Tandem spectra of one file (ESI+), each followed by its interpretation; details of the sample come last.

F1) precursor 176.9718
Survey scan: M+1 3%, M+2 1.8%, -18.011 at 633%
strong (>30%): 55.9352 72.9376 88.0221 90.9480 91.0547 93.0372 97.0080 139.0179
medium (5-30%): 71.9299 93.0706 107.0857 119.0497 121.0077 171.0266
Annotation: Not annotated. tR 1229 s. CE 55.

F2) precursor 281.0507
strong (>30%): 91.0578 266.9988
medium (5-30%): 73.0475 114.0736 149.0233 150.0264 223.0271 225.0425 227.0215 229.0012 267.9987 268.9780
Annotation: Reads as siloxane background ion. Estimated probability 0.95. tR 1169 s. CE 55.

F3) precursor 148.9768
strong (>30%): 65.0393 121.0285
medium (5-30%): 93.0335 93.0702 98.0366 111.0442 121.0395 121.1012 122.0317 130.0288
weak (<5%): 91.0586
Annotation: No confident match or formula. tR 1220 s. CE 55.

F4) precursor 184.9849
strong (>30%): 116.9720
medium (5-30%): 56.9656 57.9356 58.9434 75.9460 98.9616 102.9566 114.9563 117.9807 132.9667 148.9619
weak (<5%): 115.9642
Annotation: Reads as inorganic or metal-containing ion. Estimated probability 0.80. tR 1210 s. CE 55.

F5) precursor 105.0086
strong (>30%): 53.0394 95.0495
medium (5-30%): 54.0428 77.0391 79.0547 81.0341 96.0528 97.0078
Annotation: Unknown. tR 1264 s. CE 55.

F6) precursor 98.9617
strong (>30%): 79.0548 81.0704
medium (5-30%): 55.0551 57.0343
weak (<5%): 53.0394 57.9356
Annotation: Not annotated. tR 1218 s. CE 55.

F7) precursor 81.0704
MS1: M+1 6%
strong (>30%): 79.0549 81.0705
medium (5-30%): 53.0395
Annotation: Neutral losses: C2H4 to 53.0395. Small ions: 79.0549 C6H7+. tR 1161 s. CE 55.

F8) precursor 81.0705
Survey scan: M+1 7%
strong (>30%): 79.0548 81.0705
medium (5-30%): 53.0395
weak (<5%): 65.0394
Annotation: Neutral losses: C2H4 to 53.0395. Small ions: 79.0548 C6H7+. tR 1093 s. CE 55.

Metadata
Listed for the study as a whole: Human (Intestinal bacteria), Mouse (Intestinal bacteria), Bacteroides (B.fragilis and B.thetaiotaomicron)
MS platform: Thermo Q-Exactive HF
Method: Fmoc-derivatization-LC-HRMS
Time: 24 h
Material: microbial cells
Treatment: 13C-labelled inulin tracer
Sample metadata: sample source: Human feces
Dataset: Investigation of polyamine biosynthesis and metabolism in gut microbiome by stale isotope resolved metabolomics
